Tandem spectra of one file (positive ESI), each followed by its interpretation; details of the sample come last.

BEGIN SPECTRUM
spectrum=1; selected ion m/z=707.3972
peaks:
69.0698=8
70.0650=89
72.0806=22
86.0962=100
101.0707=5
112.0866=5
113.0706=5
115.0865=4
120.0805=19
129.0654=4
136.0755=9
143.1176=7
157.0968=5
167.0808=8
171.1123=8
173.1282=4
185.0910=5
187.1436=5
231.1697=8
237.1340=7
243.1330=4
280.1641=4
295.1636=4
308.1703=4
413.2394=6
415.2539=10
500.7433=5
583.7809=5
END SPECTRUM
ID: Small ions: 120.0805 C8H10N+, 86.0962 C5H12N+, 72.0806 C4H10N+, 70.0650 C4H8N+, 69.0698 C5H9+. Possible markers: 120.0805 (phenylalanine immonium), 86.0962 (leucine or isoleucine immonium), 70.0650 (proline immonium). No formula scored well. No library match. RT = 4.6 min

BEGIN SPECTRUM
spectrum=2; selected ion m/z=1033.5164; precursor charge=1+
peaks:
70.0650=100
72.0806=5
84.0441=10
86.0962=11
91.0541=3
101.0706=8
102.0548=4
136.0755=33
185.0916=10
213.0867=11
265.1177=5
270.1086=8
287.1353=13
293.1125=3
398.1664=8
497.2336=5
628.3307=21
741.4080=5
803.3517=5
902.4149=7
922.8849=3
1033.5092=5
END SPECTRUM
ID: Likely formula C47H72N10O16 ([M+H]+, ion C47H73N10O16+). RT = 4.4 min

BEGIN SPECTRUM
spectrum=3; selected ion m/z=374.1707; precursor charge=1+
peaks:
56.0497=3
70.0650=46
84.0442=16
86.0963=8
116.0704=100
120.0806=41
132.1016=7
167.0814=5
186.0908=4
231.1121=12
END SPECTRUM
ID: Tentatively O=C1CCC(C(=O)NC(Cc2ccccc2)C(=O)N2CCCC2C(=O)O)N1 or a related isomer (C19H23N3O5, [M+H]+). RT = 4.4 min.
Structure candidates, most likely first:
- O=C1CCC(C(=O)NC(Cc2ccccc2)C(=O)N2CCCC2C(=O)O)N1 as [M+H]+: 61%
- Glu-Phe-Pro, NC(CCC(=O)O)C(=O)NC(Cc1ccccc1)C(=O)N1CCCC1C(=O)O as [M+H-H2O]+: 8%
- not listed: 31%

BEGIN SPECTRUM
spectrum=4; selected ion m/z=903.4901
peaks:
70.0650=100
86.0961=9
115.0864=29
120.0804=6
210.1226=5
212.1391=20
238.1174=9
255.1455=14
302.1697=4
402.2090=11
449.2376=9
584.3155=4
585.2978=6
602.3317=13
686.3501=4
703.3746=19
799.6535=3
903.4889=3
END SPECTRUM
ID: Ion formula probably C42H67N10O12+. RT = 4.6 min

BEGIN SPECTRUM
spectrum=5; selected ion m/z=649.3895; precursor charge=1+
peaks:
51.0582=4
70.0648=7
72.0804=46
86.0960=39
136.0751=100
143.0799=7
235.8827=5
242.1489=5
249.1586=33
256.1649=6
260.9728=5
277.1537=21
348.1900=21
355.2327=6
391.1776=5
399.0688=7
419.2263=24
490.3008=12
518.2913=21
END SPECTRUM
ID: Tentatively CC(C)CC(NC(=O)C(NC(=O)C(C)NC(=O)C(C)NC(=O)C(CC(C)C)NC(=O)C(N)Cc1ccc(O)cc1)C(C)C)C(=O)O or a related isomer (C32H52N6O8, [M+H]+). Likely class: Carboxylic acids and derivatives. RT = 4.6 min.
Structure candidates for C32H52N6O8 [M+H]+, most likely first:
- CC(C)CC(NC(=O)C(NC(=O)C(C)NC(=O)C(C)NC(=O)C(CC(C)C)NC(=O)C(N)Cc1ccc(O)cc1)C(C)C)C(=O)O: 27%
- not listed: 73%

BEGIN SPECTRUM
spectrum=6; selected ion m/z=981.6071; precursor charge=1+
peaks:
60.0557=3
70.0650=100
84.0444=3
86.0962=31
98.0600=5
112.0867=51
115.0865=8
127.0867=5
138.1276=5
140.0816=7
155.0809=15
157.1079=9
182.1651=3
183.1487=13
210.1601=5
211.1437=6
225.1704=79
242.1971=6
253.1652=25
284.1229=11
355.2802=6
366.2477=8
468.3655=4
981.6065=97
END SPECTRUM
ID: Ion formula probably C45H81N12O12+. RT = 4.5 min

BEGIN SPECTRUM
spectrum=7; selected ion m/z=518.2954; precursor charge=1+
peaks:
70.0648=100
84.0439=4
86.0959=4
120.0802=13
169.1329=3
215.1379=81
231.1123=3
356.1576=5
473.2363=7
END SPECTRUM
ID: Ion formula probably C26H40N5O6+. RT = 4.7 min

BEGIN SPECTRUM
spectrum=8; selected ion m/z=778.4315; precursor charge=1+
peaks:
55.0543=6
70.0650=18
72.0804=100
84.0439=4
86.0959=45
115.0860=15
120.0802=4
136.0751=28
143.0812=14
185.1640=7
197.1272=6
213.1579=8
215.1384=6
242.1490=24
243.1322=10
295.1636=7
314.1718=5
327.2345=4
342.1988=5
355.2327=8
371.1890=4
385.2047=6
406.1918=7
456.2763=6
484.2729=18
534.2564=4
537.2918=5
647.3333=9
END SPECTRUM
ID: Ion formula probably C37H60N7O11+. RT = 4.6 min

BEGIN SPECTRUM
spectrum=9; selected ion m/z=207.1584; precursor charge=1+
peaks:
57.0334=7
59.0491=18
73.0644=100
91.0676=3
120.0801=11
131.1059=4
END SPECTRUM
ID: Small ions: 59.0491 C3H7O+. Candidate ion formulas, none certain: C10H23O4+ (score 0.53, explains 70%). The first would be C10H22O4 as [M+H]+. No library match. RT = 4.6 min

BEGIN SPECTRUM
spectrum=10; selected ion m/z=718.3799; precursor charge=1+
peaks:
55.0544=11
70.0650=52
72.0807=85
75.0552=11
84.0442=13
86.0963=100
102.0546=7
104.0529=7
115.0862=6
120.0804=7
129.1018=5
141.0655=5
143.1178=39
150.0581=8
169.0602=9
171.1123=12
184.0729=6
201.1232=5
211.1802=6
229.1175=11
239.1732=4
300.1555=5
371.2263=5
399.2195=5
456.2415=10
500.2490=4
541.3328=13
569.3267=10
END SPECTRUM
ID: Ion formula probably C34H52N7O10+. A better scan would help confirm this. RT = 4.5 min

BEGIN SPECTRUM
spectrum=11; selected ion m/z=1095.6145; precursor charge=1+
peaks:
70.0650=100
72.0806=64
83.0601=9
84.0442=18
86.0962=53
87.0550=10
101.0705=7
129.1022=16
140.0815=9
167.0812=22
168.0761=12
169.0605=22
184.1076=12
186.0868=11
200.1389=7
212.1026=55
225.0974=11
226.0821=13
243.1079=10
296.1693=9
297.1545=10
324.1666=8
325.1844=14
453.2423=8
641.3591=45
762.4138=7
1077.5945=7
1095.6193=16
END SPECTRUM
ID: Ion formula probably C48H83N14O15+. Likely class: Polypeptides. RT = 4.5 min

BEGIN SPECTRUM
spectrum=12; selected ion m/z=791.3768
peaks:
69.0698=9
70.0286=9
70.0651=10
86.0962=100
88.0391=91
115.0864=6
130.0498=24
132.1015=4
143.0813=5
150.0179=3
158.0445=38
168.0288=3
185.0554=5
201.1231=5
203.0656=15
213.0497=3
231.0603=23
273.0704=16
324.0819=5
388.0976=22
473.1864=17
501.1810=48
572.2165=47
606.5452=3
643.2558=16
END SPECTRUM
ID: Ion formula probably C32H55N8O15+. RT = 4.5 min

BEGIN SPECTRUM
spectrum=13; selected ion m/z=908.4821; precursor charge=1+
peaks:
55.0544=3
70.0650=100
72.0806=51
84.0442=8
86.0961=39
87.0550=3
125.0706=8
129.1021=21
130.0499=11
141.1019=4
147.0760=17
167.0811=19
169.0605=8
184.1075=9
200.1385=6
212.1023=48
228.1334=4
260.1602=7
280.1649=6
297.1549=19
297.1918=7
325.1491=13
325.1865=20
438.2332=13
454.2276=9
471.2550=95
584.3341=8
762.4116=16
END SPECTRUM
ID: Small ions: 130.0499 C5H8NO3+, 86.0961 C5H12N+, 84.0442 C4H6NO+, 72.0806 C4H10N+, 70.0650 C4H8N+. Possible markers: 86.0961 (leucine or isoleucine immonium), 70.0650 (proline immonium). No formula scored well. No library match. RT = 4.5 min

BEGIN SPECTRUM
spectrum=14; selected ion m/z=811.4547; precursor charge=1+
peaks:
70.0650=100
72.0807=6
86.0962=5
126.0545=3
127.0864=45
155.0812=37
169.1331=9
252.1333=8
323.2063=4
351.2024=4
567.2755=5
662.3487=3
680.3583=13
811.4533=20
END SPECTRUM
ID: Ion formula probably C37H63N8O12+. RT = 4.5 min

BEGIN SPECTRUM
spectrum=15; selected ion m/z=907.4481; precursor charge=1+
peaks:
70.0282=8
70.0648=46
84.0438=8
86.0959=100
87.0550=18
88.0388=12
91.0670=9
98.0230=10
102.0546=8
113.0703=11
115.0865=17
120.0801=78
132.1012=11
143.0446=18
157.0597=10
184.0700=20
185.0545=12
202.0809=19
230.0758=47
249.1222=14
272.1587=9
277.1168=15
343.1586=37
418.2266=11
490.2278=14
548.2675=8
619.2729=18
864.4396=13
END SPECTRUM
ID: Mass differences fit HNCO to 864.4396. Likely formula C40H62N10O14 ([M+H]+, ion C40H63N10O14+). Likely class: Carboxylic acids and derivatives. RT = 4.5 min

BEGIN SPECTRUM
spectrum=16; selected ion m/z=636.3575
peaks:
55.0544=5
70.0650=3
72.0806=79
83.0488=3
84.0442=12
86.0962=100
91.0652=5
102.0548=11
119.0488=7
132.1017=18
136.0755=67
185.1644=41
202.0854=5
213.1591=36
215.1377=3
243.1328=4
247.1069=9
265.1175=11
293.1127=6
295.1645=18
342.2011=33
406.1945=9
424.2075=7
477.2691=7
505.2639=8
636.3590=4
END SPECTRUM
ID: Likely formula C31H49N5O9 ([M+H]+, ion C31H50N5O9+). RT = 4.4 min

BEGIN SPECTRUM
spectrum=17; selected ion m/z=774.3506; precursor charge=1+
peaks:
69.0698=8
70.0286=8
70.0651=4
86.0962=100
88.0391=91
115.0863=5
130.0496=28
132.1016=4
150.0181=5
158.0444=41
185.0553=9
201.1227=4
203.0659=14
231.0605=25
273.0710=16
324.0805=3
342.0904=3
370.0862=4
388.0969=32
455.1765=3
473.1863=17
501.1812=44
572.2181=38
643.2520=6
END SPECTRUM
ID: Likely formula C32H51N7O15 ([M+H]+, ion C32H52N7O15+). RT = 4.5 min

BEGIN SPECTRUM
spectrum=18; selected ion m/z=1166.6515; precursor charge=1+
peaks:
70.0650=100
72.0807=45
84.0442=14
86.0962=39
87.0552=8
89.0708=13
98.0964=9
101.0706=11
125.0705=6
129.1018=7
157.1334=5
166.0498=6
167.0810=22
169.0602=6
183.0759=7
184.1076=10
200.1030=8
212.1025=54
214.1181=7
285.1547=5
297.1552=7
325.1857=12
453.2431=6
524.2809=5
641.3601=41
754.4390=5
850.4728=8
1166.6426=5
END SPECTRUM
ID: Small ions: 89.0708 C3H9N2O+, 86.0962 C5H12N+, 84.0442 C4H6NO+, 72.0807 C4H10N+, 70.0650 C4H8N+. Possible markers: 86.0962 (leucine or isoleucine immonium), 70.0650 (proline immonium). No formula scored well. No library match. RT = 4.5 min

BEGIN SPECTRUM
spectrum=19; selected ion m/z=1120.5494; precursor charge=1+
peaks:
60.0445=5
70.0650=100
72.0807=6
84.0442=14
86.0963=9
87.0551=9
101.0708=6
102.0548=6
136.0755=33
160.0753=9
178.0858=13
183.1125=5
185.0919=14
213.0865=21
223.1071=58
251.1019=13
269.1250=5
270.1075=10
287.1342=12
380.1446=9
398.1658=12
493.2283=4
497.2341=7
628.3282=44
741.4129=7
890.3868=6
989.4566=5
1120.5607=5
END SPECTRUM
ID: Small ions: 87.0551 C3H7N2O+, 86.0963 C5H12N+, 84.0442 C4H6NO+, 72.0807 C4H10N+, 70.0650 C4H8N+. Possible markers: 70.0650 (proline immonium). No formula scored well. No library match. RT = 4.4 min

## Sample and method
Organism: Homo sapiens
Instrument: Q Exactive
Sample: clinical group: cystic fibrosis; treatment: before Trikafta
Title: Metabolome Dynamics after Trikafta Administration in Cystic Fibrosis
